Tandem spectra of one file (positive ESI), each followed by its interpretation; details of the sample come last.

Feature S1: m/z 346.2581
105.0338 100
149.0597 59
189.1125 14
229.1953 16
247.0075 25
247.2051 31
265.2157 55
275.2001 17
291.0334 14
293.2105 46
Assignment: Formula: undetermined. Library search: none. Eluted at 286 s.

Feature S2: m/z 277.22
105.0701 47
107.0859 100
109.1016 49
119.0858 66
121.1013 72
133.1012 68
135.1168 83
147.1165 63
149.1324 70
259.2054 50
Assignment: Formula: undetermined. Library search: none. Eluted at 287 s.

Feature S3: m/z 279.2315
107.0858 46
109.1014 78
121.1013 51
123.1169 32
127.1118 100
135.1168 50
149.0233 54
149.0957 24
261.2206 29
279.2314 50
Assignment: By mass alone: 135.1168 C10H15+, 127.1118 C8H15O+, 123.1169 C9H15+, 121.1013 C9H13+, 109.1014 C8H13+, 107.0858 C8H11+. Formula: undetermined. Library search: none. Eluted at 287 s.

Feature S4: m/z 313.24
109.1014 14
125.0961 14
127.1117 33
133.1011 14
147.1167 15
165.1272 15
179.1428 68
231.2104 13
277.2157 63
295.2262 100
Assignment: By mass alone: 109.1014 C8H13+. Formula: undetermined. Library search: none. Eluted at 288 s.

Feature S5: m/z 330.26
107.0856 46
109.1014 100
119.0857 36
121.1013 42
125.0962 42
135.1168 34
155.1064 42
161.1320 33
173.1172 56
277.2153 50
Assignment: By mass alone: 125.0962 C8H13O+, 121.1013 C9H13+, 119.0857 C9H11+, 109.1014 C8H13+, 107.0856 C8H11+. Formula: undetermined. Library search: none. Eluted at 290 s.

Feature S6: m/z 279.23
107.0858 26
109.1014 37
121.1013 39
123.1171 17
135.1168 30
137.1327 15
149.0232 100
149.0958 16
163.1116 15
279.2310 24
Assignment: By mass alone: 163.1116 C11H15O+, 149.0958 C10H13O+, 135.1168 C10H15+, 121.1013 C9H13+. Formula: undetermined. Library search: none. Eluted at 294 s.

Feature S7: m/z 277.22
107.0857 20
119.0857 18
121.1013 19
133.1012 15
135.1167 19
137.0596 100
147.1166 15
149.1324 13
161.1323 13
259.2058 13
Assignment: Formula: undetermined. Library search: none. Eluted at 295 s.

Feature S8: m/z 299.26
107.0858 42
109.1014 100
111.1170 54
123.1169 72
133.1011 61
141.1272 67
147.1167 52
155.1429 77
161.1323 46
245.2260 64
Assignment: By mass alone: 123.1169 C9H15+, 111.1170 C8H15+, 109.1014 C8H13+. Formula: undetermined. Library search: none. Eluted at 296 s.

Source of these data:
Listed for the study as a whole: Homo sapiens, Felis catus
Acquired on: qExactive
Sample: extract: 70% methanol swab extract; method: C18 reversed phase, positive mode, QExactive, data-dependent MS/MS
Title: Fermentation Festival Samples GNPS
